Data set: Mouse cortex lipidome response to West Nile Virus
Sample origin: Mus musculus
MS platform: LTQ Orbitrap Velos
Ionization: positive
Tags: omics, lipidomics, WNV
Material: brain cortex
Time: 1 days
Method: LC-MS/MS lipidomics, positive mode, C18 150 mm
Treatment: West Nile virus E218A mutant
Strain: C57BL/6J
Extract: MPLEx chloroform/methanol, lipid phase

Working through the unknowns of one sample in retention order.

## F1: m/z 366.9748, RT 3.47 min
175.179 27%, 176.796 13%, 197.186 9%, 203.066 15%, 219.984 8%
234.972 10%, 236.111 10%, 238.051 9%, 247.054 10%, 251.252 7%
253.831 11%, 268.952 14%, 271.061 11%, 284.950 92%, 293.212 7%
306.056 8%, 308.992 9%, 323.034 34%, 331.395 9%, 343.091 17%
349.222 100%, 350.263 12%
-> Reads as salt cluster ion (C8H12O8Na4K+). A better scan would help confirm this. (p = 0.73)

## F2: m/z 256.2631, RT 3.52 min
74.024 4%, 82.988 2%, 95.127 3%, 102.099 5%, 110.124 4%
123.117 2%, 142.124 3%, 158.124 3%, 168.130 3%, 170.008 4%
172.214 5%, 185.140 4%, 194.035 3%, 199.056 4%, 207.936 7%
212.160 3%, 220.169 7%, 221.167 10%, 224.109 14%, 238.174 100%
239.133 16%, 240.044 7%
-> Ion formula probably C16H34NO+. This spectrum alone may not be enough to confirm it. Much of the strong signal is not assigned to this ion.

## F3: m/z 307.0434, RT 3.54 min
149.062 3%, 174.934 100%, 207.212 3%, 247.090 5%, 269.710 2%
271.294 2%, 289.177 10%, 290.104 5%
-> Ion formula probably C14H11O8+. A better scan would help confirm this. Much of the strong signal is not assigned to this ion.

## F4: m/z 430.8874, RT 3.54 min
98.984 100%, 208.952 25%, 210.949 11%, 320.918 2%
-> Likely inorganic or metal-containing ion. (p = 0.80)

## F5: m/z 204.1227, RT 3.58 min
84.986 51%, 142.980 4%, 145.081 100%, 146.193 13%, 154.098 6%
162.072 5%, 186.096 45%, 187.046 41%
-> Ion formula probably C9H18NO4+. A better scan would help confirm this. Much of the strong signal is not assigned to this ion.

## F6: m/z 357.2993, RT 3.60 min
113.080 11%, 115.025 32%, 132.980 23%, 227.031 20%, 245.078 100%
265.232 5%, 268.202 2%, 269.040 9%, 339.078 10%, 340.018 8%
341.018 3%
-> Ion formula probably C21H41O4+. A better scan would help confirm this. Much of the strong signal is not assigned to this ion.

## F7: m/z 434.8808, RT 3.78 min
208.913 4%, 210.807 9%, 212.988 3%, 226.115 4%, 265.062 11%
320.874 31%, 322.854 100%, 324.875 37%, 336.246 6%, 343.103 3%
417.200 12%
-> Likely inorganic or metal-containing ion. A better scan would help confirm this. (p = 0.78)

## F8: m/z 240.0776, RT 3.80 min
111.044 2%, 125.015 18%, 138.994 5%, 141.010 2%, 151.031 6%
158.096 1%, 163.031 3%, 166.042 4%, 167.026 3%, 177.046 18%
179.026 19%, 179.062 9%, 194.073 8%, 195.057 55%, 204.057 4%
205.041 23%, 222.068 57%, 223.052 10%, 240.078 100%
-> Likely Hydroxynorketamine, NC1(c2ccccc2Cl)CCCC(O)C1=O (C12H14ClNO2, [M+H]+). Class: Benzene and substituted derivatives. (p = 0.72).
Annotated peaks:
- 125.015 = C7H6Cl+ chlorobenzyl
- 138.994 = C7H4ClO+ (C5H11NO lost)
- 151.031 = C9H8Cl+ (C3H7NO2 lost)
- 163.031 = C10H8Cl+ (C2H7NO2 lost)
- 166.042 = C9H9ClN+ (C3H6O2 lost)
- 167.026 = C9H8ClO+ (C3H7NO lost)
- 177.046 = C11H10Cl+ (CH5NO2 lost)
- 179.026 = C10H8ClO+ (C2H7NO lost)
- 179.062 = C11H12Cl+ (CH3NO2 lost)
- 194.073 = C11H13ClN+ (CH2O2 lost)
- 195.057 = C11H12ClO+ (CH3NO lost)
- 204.057 = C12H11ClN+ (2 H2O lost)
- 205.041 = C12H10ClO+ (H2O + NH3 lost)
- 222.068 = C12H13ClNO+ (H2O lost)
- 223.052 = C12H12ClO2+ (NH3 lost)
- 240.078 = C12H15ClNO2+ precursor
Possible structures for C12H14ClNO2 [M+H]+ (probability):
- Hydroxynorketamine, NC1(c2ccccc2Cl)CCCC(O)C1=O 0.72
- 2-amino-2-(2-chlorophenyl)-5-hydroxycyclohexan-1-one, NC1(c2ccccc2Cl)CCC(O)CC1=O 0.05
- other 0.23

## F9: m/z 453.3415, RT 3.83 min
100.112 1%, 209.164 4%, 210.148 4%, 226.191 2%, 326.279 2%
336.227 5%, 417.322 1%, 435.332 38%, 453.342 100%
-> [M+H]+ of C24H44N4O4; best candidate, uncertain: O=C1CCCCC(=O)NCCCCCCNC(=O)CCCCC(=O)NCCCCCCN1. Class: Lactams. (p = 0.63).
Annotated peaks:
- 209.164 = C12H21N2O+
- 210.148 = C12H20NO2+
- 226.191 = C12H24N3O+
- 326.279 = C18H36N3O2+ (C6H9NO2 lost)
- 336.227 = C18H30N3O3+ (C6H15NO lost)
- 435.332 = C24H43N4O3+ (H2O lost)
- 453.342 = C24H45N4O4+ precursor
Possible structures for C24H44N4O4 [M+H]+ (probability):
- O=C1CCCCC(=O)NCCCCCCNC(=O)CCCCC(=O)NCCCCCCN1 0.63
- O=C1CCCCCNC(=O)CCCCCNC(=O)CCCCCNC(=O)CCCCCN1 0.08
- other 0.29

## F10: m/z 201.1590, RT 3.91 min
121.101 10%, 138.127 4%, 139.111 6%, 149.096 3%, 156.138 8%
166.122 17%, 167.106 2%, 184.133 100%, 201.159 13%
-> Tentatively decanediamide, NC(=O)CCCCCCCCC(N)=O or a related isomer (C10H20N2O2, [M+H]+). Class: Fatty Acyls. (p = 0.50).
Annotated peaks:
- 121.101 = C9H13+ (CH8N2O2 lost)
- 139.111 = C9H15O+ (CH6N2O lost)
- 156.138 = C9H18NO+ (CH3NO lost)
- 166.122 = C10H16NO+ (H2O + NH3 lost)
- 184.133 = C10H18NO2+ (NH3 lost)
- 201.159 = C10H21N2O2+ precursor
Possible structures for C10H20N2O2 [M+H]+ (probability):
- decanediamide, NC(=O)CCCCCCCCC(N)=O 0.37
- 2-methylnonanediamide, CC(CCCCCCC(N)=O)C(N)=O 0.03
- other 0.60

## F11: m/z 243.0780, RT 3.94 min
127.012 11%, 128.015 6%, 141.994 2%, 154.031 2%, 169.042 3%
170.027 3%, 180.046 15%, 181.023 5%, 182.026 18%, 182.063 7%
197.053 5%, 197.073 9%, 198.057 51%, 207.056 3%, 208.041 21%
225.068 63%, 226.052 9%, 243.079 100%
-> Losses from the precursor: NH3 to 226.052, H2O to 225.068, H2O + NH3 to 208.041, CH3NO to 198.057.

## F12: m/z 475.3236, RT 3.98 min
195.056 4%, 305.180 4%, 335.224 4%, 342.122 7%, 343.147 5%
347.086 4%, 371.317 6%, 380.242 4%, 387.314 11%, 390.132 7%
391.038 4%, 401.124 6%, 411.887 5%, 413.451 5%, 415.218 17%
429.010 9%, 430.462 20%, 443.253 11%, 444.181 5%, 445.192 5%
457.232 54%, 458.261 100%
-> Ion formula probably C24H44N4NaO4+. This ion alone may not settle the call.

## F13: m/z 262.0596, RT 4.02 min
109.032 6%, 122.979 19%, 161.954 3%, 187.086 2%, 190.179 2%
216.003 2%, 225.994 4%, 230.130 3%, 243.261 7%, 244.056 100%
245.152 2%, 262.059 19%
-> Ion formula C12H14ClNNaO2+; adduct and structure open. This ion alone may not settle the call. Much of the strong signal is not assigned to this ion.

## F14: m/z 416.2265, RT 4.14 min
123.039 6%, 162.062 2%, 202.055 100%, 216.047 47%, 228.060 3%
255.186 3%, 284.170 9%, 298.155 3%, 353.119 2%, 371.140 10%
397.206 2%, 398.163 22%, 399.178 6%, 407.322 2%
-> Ion C20H34NO8+, likely [M+H]+ of C20H33NO8; structure open. A better scan would help confirm this. (p = 0.88).
Annotated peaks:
- 202.055 = C4H12NO8+
- 284.170 = C11H26NO7+ (C9H8O lost)
Possible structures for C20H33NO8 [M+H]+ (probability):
- COC(=O)CCC(=O)OC1CC(C)(C)N(CCOC(=O)CCC(=O)O)C(C)(C)C1 (in silico) 0.17
- other 0.83

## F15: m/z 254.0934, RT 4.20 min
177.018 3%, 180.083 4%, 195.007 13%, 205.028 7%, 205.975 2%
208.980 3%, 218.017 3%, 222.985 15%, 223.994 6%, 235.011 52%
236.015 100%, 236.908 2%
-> Ion formula C13H17ClNO2+; adduct and structure open. A better scan would help confirm this. Much of the strong signal is not assigned to this ion.

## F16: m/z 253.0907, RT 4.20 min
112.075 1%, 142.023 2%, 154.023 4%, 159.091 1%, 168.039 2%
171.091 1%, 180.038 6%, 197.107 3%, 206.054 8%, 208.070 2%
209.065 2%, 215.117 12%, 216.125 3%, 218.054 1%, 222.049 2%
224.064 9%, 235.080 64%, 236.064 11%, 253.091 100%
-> Tentative formulas, best first: C8H14N4NaO4+ 0.11. Losses from the precursor: NH3 to 236.064, H2O to 235.080.

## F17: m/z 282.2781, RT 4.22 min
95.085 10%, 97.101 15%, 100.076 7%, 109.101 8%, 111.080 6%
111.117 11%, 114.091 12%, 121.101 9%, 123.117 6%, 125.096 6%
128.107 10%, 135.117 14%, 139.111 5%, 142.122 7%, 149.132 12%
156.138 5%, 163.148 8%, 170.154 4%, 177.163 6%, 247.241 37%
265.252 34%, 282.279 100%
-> Tentatively the lipid FA 18:1 amide (C18H35NO, [M+H]+). (p = 0.53).
Annotated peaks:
- 95.085 = C7H11+ (C11H25NO lost)
- 97.101 = C7H13+ (C11H23NO lost)
- 100.076 = C5H10NO+ (C13H26 lost)
- 109.101 = C8H13+ (C10H23NO lost)
- 111.080 = C7H11O+ (C11H25N lost)
- 111.117 = C8H15+ (C10H21NO lost)
- 114.091 = C6H12NO+ (C12H24 lost)
- 121.101 = C9H13+ (C9H23NO lost)
- 123.117 = C9H15+ (C9H21NO lost)
- 125.096 = C8H13O+ (C10H23N lost)
- 128.107 = C7H14NO+ (C11H22 lost)
- 135.117 = C10H15+ (C8H21NO lost)
- 139.111 = C9H15O+ (C9H21N lost)
- 142.122 = C8H16NO+ (C10H20 lost)
- 149.132 = C11H17+ (C7H19NO lost)
- 156.138 = C9H18NO+ (C9H18 lost)
- 170.154 = C10H20NO+ (C8H16 lost)
- 247.241 = C18H31+ (H2O + NH3 lost)
- 265.252 = C18H33O+ (NH3 lost)
- 282.279 = C18H36NO+ precursor

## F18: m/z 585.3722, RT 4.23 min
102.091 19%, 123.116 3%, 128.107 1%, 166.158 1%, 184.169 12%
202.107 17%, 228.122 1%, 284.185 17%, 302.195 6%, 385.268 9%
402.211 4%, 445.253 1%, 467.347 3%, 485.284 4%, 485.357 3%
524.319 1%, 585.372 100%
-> Ion formula probably C30H53N2O9+. (p = 0.66).
Annotated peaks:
- 102.091 = C5H12NO+
- 123.116 = C9H15+
- 128.107 = C7H14NO+
- 166.158 = C11H20N+
- 184.169 = C11H22NO+
- 202.107 = C9H16NO4+
- 228.122 = C11H18NO4+
- 284.185 = C15H26NO4+
- 302.195 = C15H28NO5+
- 385.268 = C20H37N2O5+
- 402.211 = C19H32NO8+ (C11H21NO lost)
- 445.253 = C21H37N2O8+ (C9H16O lost)
- 467.347 = C26H47N2O5+ (C4H6O4 lost)
- 485.284 = C24H41N2O8+ (C6H12O lost)
- 485.357 = C26H49N2O6+ (C4H4O3 lost)
- 585.372 = C30H53N2O9+ precursor

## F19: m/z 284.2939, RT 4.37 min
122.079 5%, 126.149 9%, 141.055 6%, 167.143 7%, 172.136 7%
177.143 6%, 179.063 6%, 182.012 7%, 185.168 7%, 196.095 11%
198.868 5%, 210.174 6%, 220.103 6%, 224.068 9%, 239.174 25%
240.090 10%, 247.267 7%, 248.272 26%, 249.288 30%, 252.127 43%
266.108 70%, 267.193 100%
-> Ion formula probably C18H38NO+.

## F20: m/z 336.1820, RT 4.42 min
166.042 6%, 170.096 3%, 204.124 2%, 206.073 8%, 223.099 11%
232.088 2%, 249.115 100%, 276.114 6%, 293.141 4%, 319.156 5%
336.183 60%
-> Ion C18H27ClN3O+, likely [M+H]+ of C18H26ClN3O; structure open. (p = 0.86).
Annotated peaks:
- 166.042 = C9H9ClN+ (C9H18N2O lost)
- 206.073 = C12H13ClN+ (C6H14N2O lost)
- 223.099 = C12H16ClN2+ (C6H11NO lost)
- 249.115 = C14H18ClN2+ (C4H9NO lost)
- 276.114 = C16H19ClNO+ (C2H8N2 lost)
- 293.141 = C16H22ClN2O+ (C2H5N lost)
- 319.156 = C18H24ClN2O+ (NH3 lost)
- 336.183 = C18H27ClN3O+ precursor

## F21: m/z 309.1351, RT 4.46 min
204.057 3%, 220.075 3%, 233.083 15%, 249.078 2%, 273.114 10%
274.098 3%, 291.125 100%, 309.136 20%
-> Ion C16H22ClN2O2+, likely [M+H]+ of C16H21ClN2O2; structure open. (p = 0.90).
Annotated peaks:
- 233.083 = C13H14ClN2+ (C3H8O2 lost)
- 273.114 = C16H18ClN2+ (2 H2O lost)
- 291.125 = C16H20ClN2O+ (H2O lost)
- 309.136 = C16H22ClN2O2+ precursor

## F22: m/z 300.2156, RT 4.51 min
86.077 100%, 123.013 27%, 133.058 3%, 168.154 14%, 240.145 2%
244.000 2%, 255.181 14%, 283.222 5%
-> Ion formula probably C16H30NO4+. A better scan would help confirm this. Much of the strong signal is not assigned to this ion.
